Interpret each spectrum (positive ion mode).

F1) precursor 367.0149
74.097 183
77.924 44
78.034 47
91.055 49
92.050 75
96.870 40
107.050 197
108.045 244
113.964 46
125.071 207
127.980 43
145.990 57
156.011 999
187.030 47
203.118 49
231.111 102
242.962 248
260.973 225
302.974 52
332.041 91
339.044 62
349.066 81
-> Fragments with one fitting formula: 125.071 C6H9N2O+, 108.045 C6H6NO+, 107.050 C7H7O+, 92.050 C6H6N+. Retention 1.0 min.

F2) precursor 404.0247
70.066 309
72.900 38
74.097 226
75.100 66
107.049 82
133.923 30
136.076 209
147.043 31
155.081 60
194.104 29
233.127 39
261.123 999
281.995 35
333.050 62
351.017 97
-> Fragments with one fitting formula: 155.081 C7H11N2O2+, 136.076 C8H10NO+, 107.049 C7H7O+, 74.097 C4H12N+, 70.066 C4H8N+. Retention 1.0 min.

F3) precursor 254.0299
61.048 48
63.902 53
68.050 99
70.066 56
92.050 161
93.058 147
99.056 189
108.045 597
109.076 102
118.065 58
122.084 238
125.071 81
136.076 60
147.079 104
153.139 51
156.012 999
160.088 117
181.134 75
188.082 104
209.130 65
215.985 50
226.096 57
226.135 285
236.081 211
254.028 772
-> Formula candidates: C11H12NO2S2+, score 0.10. Fragments with one fitting formula: 108.045 C6H6NO+, 92.050 C6H6N+. Retention 1.1 min.

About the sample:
Sample origin: Bacillus subtilis
Treatment: asulam
Title: ChemProp2-Xenobiotic Metabolism
Accession: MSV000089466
